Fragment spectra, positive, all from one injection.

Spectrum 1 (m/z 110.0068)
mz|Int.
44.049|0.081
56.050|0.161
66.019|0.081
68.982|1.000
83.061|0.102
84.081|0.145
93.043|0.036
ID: Reads as inorganic or metal-containing ion. This scan alone may not settle the call. Retention 1.0 min.

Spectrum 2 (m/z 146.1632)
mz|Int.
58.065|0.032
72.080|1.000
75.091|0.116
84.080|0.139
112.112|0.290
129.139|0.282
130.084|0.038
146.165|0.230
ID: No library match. No confident formula. Low-mass fragments fit 75.091 C3H11N2+, 72.080 C4H10N+. Retention 1.0 min.

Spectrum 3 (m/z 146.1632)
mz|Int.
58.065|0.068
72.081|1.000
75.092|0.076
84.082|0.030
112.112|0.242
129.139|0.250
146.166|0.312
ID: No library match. No confident formula. Low-mass fragments fit 129.139 C7H17N2+, 75.092 C3H11N2+, 72.081 C4H10N+. Retention 0.9 min.

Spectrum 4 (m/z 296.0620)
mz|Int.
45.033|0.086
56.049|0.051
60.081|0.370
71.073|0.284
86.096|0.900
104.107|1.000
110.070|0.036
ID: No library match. Formula candidates: C9H14NO10+ (score 0.18, explains 92%). Low-mass fragments fit 86.096 C5H12N+, 60.081 C3H10N+, 45.033 C2H5O+. Commonly read as 86.096 (leucine or isoleucine immonium), though other structures fit. Retention 1.0 min.

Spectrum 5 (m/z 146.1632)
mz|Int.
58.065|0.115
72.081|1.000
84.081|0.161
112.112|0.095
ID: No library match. No confident formula. Low-mass fragments fit 72.081 C4H10N+, 58.065 C3H8N+. Retention 1.0 min.

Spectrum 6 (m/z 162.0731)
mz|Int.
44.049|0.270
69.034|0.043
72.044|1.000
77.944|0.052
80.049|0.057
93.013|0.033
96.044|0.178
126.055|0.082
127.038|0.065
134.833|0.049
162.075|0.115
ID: Fragments: 126.055 C6H8NO2+, 96.044 C5H6NO+, 72.044 C3H6NO+, 44.049 C2H6N+. Likely formula C6H11NO4 ([M+H]+, ion C6H12NO4+). Retention 0.9 min.
Possible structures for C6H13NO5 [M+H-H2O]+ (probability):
- Glucosamine, NC1C(O)OC(CO)C(O)C1O (0.11)
- 2-amino-3,4,5,6-tetrahydroxyhexanal, NC(C=O)C(O)C(O)C(O)CO (0.08)
- Kanosamine, NC(C(O)C=O)C(O)C(O)CO (0.07)
- something else (0.74)

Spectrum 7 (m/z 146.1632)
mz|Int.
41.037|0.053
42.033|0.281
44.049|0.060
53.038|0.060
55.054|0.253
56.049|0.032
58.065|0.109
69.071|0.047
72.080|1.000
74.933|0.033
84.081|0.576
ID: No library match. No confident formula. Low-mass fragments fit 72.080 C4H10N+, 58.065 C3H8N+, 44.049 C2H6N+. Retention 0.9 min.

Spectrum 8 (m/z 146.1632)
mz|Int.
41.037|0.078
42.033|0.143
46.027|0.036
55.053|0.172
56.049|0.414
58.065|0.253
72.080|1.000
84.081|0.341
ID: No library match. No confident formula. Low-mass fragments fit 72.080 C4H10N+, 58.065 C3H8N+. Retention 1.0 min.

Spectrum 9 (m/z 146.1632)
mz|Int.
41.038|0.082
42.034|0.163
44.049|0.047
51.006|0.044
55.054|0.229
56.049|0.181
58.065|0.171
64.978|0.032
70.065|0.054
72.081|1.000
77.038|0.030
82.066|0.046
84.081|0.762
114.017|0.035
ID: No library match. No confident formula. Low-mass fragments fit 58.065 C3H8N+. Retention 1.0 min.

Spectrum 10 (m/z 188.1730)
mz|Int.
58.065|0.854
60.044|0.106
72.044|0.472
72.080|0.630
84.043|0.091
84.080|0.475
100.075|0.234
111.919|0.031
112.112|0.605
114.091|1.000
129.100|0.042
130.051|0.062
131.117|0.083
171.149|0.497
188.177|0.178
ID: Main product ions: 114.091 C6H12NO+, 112.112 C7H14N+, 72.080 C4H10N+, 58.065 C3H8N+. Tentatively N8-Acetylspermidine, CC(=O)NCCCCNCCCN or a related isomer (C9H21N3O, [M+H]+). Likely class: Carboximidic acids and derivatives. Retention 1.0 min.
Possible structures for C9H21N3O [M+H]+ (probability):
- N8-Acetylspermidine, CC(=O)NCCCCNCCCN (0.10)
- N1-Acetylspermidine, CC(=O)NCCCNCCCCN (0.05)
- something else (0.85)

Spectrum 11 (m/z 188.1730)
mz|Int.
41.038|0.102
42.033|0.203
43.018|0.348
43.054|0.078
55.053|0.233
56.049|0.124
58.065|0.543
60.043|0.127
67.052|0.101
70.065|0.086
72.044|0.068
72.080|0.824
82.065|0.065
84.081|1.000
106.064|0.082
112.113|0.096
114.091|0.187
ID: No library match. No confident formula. Low-mass fragments fit 60.043 C2H6NO+, 55.053 C4H7+, 42.033 C2H4N+. Retention 1.0 min.

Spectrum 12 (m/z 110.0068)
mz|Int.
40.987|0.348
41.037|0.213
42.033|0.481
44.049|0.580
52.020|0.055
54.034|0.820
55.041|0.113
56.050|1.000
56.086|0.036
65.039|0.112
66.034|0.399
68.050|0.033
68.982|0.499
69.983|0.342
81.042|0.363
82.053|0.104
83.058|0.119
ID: Reads as inorganic or metal-containing ion. This scan alone may not settle the call. Retention 1.0 min.

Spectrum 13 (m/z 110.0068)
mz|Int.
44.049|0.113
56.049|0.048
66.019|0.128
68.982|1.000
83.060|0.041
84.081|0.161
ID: Reads as inorganic or metal-containing ion. This scan alone may not settle the call. Retention 1.0 min.

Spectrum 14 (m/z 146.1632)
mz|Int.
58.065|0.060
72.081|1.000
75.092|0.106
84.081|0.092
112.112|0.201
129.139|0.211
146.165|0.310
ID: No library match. No confident formula. Low-mass fragments fit 75.092 C3H11N2+, 58.065 C3H8N+. Retention 1.0 min.

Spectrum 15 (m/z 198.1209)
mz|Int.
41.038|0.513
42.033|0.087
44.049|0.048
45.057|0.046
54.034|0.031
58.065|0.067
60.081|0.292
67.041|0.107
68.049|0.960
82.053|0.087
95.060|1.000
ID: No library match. No confident formula. Low-mass fragments fit 60.081 C3H10N+, 42.033 C2H4N+, 41.038 C3H5+. Retention 1.0 min.

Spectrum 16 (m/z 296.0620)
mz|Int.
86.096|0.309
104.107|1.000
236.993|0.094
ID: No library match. Formula candidates: C13H15ClN3OS+ (score 0.08, explains 70%). Low-mass fragments fit 86.096 C5H12N+. Commonly read as 86.096 (leucine or isoleucine immonium), though other structures fit. Retention 1.0 min.

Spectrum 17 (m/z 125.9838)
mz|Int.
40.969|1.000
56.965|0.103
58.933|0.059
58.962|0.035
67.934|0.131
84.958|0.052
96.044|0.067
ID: Reads as inorganic or metal-containing ion. Retention 0.9 min.

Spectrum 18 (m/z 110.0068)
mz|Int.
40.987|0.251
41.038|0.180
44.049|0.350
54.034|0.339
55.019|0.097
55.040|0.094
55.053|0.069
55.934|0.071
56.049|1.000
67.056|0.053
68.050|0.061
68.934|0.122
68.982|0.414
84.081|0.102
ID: Reads as inorganic or metal-containing ion. This scan alone may not settle the call. Retention 1.0 min.

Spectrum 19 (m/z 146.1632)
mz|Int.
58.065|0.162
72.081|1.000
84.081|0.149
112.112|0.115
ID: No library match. No confident formula. Low-mass fragments fit 72.081 C4H10N+, 58.065 C3H8N+. Retention 0.9 min.

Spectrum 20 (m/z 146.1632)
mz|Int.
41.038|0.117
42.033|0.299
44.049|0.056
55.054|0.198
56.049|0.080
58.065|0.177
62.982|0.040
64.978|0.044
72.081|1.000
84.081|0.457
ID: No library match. No confident formula. Low-mass fragments fit 58.065 C3H8N+, 44.049 C2H6N+. Retention 0.9 min.

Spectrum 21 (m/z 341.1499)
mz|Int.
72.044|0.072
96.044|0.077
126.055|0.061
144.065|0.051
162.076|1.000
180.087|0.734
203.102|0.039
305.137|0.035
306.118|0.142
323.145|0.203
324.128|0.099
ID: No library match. No confident formula. Low-mass fragments fit 144.065 C6H10NO3+, 72.044 C3H6NO+. Retention 0.9 min.

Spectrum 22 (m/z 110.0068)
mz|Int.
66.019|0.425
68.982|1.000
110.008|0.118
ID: Reads as inorganic or metal-containing ion. This scan alone may not settle the call. Retention 0.9 min.

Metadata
Source: Penicillium atrosanguineum
Acquired on: 6545 Q-TOF LC/MS
Study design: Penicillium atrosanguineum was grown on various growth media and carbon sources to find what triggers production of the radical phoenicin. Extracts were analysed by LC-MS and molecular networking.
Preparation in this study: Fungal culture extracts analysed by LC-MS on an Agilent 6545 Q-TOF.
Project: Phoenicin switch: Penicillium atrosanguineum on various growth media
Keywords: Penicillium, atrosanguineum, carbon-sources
